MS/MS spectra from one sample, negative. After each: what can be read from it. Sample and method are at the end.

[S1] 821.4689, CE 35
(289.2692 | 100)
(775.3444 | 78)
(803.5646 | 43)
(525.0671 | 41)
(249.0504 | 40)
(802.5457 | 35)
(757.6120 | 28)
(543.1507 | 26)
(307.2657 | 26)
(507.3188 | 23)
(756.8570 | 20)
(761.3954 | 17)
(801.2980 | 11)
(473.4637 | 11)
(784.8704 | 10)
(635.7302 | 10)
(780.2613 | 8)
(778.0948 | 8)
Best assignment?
Tentative composition C44H69O14-. Much of the strong signal is not assigned to this ion. Elutes at 6002 s.

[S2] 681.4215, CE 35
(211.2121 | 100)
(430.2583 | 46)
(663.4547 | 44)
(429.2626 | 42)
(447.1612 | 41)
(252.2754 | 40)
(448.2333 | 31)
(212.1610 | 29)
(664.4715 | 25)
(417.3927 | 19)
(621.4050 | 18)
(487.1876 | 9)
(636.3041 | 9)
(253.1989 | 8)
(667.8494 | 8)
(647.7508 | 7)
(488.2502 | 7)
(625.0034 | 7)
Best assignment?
Tentative composition C37H61O11-. Much of the strong signal is not assigned to this ion. Elutes at 5982 s.

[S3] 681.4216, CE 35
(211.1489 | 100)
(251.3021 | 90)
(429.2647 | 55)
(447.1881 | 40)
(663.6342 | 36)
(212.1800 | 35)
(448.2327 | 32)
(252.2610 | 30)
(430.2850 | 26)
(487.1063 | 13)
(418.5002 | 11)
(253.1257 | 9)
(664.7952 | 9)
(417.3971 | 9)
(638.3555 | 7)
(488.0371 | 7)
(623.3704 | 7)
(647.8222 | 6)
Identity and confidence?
Tentative composition C37H61O11-. A better scan would help confirm this. Elutes at 5978 s.

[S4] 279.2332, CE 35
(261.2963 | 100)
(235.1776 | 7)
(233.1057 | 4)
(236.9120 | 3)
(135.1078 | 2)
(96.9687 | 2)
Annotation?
Tentative composition C18H31O2-. Much of the strong signal is not assigned to this ion. Elutes at 5999 s.

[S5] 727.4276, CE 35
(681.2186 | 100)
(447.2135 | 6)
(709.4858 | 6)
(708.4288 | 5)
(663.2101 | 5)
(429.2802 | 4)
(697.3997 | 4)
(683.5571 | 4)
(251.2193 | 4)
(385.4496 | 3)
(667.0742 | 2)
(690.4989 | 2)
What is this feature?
Tentative composition C38H63O13-. This ion alone may not settle the call. Much of the strong signal is not assigned to this ion. Elutes at 5987 s.

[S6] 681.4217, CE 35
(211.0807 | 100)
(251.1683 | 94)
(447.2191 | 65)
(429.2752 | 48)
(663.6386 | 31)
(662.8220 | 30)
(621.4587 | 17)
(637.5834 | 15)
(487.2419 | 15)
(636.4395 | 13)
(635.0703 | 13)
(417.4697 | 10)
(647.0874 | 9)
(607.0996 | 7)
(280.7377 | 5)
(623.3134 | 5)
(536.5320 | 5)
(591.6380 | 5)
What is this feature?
Tentative composition C37H61O11-. A better scan would help confirm this. Much of the strong signal is not assigned to this ion. Elutes at 5990 s.

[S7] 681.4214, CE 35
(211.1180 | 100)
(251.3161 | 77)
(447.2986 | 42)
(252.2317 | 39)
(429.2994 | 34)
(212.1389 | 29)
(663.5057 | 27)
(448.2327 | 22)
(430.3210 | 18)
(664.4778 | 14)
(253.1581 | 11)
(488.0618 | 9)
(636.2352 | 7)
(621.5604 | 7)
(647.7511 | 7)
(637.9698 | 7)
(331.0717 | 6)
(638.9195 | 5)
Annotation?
Tentative composition C37H61O11-. A better scan would help confirm this. Elutes at 5980 s.

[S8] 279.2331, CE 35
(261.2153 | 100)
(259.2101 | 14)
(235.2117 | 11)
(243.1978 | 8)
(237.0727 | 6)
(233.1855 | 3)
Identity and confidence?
Tentative composition C18H31O2-. A better scan would help confirm this. Much of the strong signal is not assigned to this ion. Elutes at 6003 s.

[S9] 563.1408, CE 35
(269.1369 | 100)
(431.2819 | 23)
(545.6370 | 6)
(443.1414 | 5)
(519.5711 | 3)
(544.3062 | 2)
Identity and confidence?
Tentative composition C26H27O14-. A better scan would help confirm this. Elutes at 5989 s.

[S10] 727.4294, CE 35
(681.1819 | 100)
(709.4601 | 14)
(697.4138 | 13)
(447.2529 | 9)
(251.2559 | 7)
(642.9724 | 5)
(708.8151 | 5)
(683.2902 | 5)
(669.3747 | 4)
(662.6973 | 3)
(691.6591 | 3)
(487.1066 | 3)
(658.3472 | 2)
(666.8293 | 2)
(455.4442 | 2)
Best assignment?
Tentative composition C38H63O13-. This ion alone may not settle the call. Much of the strong signal is not assigned to this ion. Elutes at 5991 s.

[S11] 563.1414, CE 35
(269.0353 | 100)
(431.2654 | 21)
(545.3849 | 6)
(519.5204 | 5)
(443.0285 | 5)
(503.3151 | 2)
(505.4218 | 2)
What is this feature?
Tentative composition C26H27O14-. A better scan would help confirm this. Much of the strong signal is not assigned to this ion. Elutes at 5994 s.

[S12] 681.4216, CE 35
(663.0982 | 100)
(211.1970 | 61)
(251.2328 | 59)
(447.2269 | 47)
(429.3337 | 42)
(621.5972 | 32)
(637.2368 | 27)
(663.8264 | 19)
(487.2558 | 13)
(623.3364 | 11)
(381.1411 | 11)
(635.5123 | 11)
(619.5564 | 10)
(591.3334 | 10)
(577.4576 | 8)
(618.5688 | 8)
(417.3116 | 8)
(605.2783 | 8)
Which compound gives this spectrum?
Tentative composition C37H61O11-. Much of the strong signal is not assigned to this ion. Elutes at 5996 s.

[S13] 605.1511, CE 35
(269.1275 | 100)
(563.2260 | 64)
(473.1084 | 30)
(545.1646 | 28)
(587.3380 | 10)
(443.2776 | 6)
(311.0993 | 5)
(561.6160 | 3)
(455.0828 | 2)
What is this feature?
Tentative composition C28H29O15-. A better scan would help confirm this. Much of the strong signal is not assigned to this ion. Elutes at 5980 s.

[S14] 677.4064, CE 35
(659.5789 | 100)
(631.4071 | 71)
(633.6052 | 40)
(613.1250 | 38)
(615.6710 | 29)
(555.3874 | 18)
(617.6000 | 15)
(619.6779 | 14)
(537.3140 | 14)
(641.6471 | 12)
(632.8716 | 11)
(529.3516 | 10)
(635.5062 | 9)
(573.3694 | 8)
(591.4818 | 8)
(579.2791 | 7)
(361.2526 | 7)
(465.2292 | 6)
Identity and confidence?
Tentative composition C41H57O8-. Much of the strong signal is not assigned to this ion. Elutes at 5991 s.

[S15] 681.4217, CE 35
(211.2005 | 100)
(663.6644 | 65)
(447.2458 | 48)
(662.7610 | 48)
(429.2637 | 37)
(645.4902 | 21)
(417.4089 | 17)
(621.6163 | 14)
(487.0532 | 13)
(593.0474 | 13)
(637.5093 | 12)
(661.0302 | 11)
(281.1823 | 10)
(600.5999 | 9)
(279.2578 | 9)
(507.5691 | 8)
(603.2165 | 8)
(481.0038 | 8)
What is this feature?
Tentative composition C37H61O11-. A better scan would help confirm this. Much of the strong signal is not assigned to this ion. Elutes at 5993 s.

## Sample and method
Listed for the study as a whole: Petroselinum crispum, blank sample
Acquired on: LTQ-FT (Thermo Fisher Scientific)
Run details: cultivar: Paramount; tissue: shoot; treatment: greenhouse grown; organism: Petroselinum crispum
Study: LC-MS analysis of parsley
